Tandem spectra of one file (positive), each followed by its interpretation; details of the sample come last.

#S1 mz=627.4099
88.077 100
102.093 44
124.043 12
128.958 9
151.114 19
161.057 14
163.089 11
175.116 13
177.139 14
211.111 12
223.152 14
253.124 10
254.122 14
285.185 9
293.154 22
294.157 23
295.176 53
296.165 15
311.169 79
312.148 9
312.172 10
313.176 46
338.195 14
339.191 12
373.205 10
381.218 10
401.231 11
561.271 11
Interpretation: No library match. No formula scored well. Fragments with one fitting formula: 102.093 C5H12NO+, 88.077 C4H10NO+. Observed at 8.1 min.

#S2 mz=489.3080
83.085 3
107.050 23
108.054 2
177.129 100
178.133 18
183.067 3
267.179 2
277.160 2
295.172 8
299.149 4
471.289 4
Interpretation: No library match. Ranked ion formulas (unconfirmed): C23H45N4O5S+, score 0.11. Observed at 8.4 min.

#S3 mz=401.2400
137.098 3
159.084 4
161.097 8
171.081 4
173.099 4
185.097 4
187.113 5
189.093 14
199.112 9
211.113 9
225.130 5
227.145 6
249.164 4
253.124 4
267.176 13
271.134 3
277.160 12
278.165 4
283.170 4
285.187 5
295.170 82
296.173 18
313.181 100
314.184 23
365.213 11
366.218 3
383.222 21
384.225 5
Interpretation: Probably not a sample metabolite as such: calcium adduct ion, CaC18H39N3O2S+. Estimated probability 0.55. Observed at 8.0 min.

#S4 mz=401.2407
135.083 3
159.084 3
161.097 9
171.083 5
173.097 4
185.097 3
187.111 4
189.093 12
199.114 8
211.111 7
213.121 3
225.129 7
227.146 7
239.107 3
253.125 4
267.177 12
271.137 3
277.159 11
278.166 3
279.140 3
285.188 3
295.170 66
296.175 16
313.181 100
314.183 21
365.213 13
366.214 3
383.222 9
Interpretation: Probably not a sample metabolite as such: calcium adduct ion, CaC18H39N3O2S+. Estimated probability 0.55. Observed at 8.2 min.

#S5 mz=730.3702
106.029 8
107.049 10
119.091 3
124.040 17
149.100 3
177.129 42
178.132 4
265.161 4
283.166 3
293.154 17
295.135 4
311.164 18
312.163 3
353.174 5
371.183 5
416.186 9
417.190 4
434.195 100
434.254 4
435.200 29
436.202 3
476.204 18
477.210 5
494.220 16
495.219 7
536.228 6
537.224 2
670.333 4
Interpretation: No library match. Ranked ion formulas (unconfirmed): C46H52NO7+, score 0.10. Observed at 8.0 min.

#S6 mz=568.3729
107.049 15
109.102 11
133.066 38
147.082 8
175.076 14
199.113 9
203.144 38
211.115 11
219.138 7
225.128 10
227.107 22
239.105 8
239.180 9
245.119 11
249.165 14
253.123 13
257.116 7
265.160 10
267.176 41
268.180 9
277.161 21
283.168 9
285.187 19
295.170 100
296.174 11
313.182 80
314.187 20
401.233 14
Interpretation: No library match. Ranked ion formulas (unconfirmed): C31H55NO6P+, score 0.18. Fragments with one fitting formula: 109.102 C8H13+. Observed at 8.0 min.

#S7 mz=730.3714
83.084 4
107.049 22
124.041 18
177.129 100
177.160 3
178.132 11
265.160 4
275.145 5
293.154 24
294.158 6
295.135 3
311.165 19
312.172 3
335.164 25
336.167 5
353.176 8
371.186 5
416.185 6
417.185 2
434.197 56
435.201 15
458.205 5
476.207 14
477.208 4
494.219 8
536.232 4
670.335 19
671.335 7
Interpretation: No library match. Ranked ion formulas (unconfirmed): C41H52N3O9+, score 0.11. Observed at 8.4 min.

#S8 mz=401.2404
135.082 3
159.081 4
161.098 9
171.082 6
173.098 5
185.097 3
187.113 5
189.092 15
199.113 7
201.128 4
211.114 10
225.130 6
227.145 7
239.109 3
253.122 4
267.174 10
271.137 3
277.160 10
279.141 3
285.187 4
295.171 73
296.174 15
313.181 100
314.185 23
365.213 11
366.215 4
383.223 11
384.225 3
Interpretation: Probably not a sample metabolite as such: calcium adduct ion, CaC18H39N3O2S+. Estimated probability 0.55. Observed at 8.1 min.

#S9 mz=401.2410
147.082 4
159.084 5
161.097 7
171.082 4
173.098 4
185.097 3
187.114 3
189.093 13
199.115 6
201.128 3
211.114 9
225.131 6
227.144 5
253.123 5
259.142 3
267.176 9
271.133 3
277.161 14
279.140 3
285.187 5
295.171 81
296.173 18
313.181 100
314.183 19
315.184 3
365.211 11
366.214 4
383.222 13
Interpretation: Probably not a sample metabolite as such: calcium adduct ion, CaC18H39N3O2S+. Estimated probability 0.55. Observed at 8.0 min.

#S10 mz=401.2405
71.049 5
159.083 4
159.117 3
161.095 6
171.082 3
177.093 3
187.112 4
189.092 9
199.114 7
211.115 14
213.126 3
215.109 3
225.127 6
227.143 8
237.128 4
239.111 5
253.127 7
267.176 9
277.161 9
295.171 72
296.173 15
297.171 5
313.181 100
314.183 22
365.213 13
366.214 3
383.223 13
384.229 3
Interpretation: Probably not a sample metabolite as such: calcium adduct ion, CaC18H39N3O2S+. Estimated probability 0.55. Observed at 8.2 min.

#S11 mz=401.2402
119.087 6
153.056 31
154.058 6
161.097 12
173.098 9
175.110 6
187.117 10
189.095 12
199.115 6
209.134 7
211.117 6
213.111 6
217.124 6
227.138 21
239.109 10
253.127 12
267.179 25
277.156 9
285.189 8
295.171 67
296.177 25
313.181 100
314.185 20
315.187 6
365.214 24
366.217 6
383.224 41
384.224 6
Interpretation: Probably not a sample metabolite as such: calcium adduct ion, CaC18H39N3O2S+. Estimated probability 0.55. Observed at 8.5 min.

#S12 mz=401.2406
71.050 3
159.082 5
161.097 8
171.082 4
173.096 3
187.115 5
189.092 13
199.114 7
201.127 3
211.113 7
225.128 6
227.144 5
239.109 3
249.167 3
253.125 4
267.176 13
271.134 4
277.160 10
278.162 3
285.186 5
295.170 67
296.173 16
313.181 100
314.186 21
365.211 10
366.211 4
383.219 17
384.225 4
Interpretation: Probably not a sample metabolite as such: calcium adduct ion, CaC18H39N3O2S+. Estimated probability 0.55. Observed at 8.0 min.

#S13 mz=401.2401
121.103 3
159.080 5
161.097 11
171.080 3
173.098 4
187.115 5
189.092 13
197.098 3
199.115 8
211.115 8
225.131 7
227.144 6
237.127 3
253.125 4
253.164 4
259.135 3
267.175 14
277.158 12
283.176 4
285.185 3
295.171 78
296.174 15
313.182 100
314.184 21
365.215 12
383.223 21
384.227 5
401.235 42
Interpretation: Probably not a sample metabolite as such: calcium adduct ion, CaC18H39N3O2S+. Estimated probability 0.55. Observed at 8.0 min.

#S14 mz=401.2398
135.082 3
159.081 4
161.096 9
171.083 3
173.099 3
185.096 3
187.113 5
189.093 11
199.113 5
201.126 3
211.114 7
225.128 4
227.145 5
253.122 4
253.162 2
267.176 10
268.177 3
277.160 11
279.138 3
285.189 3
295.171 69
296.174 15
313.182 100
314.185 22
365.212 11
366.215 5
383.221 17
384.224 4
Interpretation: Probably not a sample metabolite as such: calcium adduct ion, CaC18H39N3O2S+. Estimated probability 0.55. Observed at 8.0 min.

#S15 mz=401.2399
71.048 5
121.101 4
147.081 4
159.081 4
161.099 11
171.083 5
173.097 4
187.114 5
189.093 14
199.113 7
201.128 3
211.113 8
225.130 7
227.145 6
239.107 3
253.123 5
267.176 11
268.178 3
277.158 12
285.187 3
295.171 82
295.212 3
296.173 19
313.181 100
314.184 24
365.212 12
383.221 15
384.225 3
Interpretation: Probably not a sample metabolite as such: calcium adduct ion, CaC18H39N3O2S+. Estimated probability 0.55. Observed at 8.1 min.

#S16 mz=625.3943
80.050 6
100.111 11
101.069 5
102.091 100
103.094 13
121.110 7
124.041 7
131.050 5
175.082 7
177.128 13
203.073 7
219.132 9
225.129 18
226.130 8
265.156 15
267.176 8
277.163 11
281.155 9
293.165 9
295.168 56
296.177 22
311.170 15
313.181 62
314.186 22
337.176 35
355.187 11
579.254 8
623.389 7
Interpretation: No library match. No formula scored well. Fragments with one fitting formula: 100.111 C6H14N+, 80.050 C5H6N+. Observed at 8.5 min.

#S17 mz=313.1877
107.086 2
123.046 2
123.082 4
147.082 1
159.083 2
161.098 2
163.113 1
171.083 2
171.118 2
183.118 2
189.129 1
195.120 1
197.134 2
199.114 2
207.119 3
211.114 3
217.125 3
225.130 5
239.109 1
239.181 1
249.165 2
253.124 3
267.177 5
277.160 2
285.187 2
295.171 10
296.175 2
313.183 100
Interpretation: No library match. No formula scored well. Fragments with one fitting formula: 123.082 C8H11O+, 107.086 C8H11+. Observed at 8.5 min.

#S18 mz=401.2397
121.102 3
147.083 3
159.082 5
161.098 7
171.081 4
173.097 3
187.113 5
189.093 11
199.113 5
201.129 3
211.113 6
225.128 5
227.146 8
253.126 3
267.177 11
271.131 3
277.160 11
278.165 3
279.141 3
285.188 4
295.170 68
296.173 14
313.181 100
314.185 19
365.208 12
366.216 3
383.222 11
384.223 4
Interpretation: Probably not a sample metabolite as such: calcium adduct ion, CaC18H39N3O2S+. Estimated probability 0.55. Observed at 8.1 min.

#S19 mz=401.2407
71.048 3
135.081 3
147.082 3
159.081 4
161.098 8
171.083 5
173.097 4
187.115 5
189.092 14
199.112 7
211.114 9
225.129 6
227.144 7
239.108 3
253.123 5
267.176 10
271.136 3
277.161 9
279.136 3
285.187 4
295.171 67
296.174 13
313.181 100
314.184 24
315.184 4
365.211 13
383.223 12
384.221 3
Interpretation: Probably not a sample metabolite as such: calcium adduct ion, CaC18H39N3O2S+. Estimated probability 0.55. Observed at 8.1 min.

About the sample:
Source: Euphorbia amygdaloides
Acquired on: Maxis II q-TOF
Preparation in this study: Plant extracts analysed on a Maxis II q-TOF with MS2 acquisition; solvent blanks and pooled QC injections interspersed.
Sample metadata: material: stem
Data set: Various plant parts
